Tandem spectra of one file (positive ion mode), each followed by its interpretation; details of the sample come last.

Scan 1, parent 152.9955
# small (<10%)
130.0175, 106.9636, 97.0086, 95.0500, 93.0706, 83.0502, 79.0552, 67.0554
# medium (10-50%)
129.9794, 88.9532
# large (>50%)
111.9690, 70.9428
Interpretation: Reads as inorganic or metal-containing ion. This scan alone may not settle the call. Confidence 0.51. Elutes at 989 s.

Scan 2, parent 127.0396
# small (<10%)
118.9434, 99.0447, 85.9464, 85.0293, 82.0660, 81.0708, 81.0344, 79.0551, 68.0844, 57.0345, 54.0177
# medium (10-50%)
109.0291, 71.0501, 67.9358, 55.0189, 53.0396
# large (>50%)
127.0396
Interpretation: Best ion formula, uncertain: C6H7O3+. This scan alone may not settle the call. Confidence 0.70. Elutes at 989 s.
Peaks: 127.0396: precursor; 109.0291: C6H5O2+; 99.0447: C5H7O2+; 85.0293: C4H5O2+; 81.0344: C5H5O+; 71.0501: C4H7O+; 57.0345: C3H5O+; 55.0189: C3H3O+; 53.0396: C4H5+

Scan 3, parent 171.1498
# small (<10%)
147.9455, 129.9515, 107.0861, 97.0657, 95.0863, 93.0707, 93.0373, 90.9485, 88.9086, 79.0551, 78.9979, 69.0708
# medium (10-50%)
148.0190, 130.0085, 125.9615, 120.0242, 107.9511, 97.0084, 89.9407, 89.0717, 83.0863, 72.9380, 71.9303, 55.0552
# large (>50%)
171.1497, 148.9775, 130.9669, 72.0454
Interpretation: Best ion formula, uncertain: C9H19N2O+. Much of the strong signal is not assigned to this ion. Elutes at 989 s.

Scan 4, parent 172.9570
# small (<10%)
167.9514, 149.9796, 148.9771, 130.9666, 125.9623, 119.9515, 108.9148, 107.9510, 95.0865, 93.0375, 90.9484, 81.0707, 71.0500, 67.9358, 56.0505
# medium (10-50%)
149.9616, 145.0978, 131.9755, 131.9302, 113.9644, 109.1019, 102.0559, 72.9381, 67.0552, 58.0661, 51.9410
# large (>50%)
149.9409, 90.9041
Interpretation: Reads as inorganic or metal-containing ion. Confidence 0.80. Elutes at 989 s.

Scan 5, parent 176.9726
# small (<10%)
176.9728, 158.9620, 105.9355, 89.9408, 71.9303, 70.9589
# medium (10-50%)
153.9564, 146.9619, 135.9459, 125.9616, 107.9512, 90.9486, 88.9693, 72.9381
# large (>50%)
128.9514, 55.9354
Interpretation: Reads as inorganic or metal-containing ion. Confidence 0.80. Elutes at 989 s.

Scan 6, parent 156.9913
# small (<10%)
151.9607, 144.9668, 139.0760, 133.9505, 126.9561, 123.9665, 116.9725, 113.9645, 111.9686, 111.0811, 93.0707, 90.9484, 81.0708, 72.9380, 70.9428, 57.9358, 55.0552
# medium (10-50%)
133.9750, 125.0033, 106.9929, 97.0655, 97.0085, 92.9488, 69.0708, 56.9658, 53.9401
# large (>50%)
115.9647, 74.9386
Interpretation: Reads as inorganic or metal-containing ion. Confidence 0.80. Elutes at 990 s.

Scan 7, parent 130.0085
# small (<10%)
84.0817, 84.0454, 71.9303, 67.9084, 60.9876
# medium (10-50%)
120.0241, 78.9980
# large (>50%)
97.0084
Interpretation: Probably not a sample metabolite as such: aluminium adduct ion, AlC3H5NO3+. Confidence 0.52. Elutes at 990 s.

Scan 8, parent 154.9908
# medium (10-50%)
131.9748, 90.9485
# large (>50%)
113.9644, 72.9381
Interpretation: Reads as inorganic or metal-containing ion. Confidence 0.80. Elutes at 991 s.

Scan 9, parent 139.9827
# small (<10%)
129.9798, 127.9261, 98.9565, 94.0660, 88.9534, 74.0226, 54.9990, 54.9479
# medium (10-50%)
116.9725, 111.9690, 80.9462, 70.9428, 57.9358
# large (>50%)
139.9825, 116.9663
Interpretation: Reads as inorganic or metal-containing ion. Confidence 0.80. Elutes at 991 s.

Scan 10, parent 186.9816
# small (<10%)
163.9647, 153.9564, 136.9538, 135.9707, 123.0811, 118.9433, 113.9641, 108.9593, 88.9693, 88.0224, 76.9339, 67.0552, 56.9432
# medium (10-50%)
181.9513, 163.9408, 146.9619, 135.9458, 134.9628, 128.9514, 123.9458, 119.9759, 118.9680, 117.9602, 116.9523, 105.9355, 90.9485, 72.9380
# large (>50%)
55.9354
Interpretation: Reads as inorganic or metal-containing ion. Confidence 0.80. Elutes at 991 s.

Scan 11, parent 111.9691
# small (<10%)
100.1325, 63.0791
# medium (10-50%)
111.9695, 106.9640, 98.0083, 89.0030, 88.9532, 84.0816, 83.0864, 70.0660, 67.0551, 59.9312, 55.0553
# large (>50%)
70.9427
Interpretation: Reads as inorganic or metal-containing ion. This scan alone may not settle the call. Confidence 0.66. Elutes at 991 s.

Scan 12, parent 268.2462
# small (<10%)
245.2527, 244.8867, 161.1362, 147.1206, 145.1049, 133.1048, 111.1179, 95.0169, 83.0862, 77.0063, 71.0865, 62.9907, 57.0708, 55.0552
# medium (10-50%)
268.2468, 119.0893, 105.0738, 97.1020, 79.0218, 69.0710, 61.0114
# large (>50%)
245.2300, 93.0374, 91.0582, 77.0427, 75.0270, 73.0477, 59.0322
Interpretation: By mass alone: 55.0552 C4H7+. Elutes at 992 s.

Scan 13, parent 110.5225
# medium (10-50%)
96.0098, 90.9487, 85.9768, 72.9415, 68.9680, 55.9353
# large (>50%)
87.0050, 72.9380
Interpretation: Reads as inorganic or metal-containing ion. Confidence 0.80. Elutes at 992 s.

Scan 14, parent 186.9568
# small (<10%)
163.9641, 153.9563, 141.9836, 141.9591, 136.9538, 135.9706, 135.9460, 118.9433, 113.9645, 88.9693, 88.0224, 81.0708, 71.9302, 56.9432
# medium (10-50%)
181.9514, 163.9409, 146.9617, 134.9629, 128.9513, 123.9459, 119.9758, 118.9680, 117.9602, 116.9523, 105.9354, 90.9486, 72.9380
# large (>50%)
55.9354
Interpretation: Reads as inorganic or metal-containing ion. Confidence 0.80. Elutes at 992 s.

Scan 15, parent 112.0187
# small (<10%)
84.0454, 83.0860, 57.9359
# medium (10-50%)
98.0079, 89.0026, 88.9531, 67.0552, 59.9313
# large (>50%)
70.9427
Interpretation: Reads as inorganic or metal-containing ion. This scan alone may not settle the call. Confidence 0.55. Elutes at 992 s.

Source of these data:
Organism or sample type: Mus musculus domesticus
Acquired on: Q Exactive
Study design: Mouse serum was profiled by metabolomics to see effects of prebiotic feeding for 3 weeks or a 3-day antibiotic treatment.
This injection: material: serum
Project: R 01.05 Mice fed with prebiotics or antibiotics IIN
Keywords: Mice serum, antibiotics, prebiotics
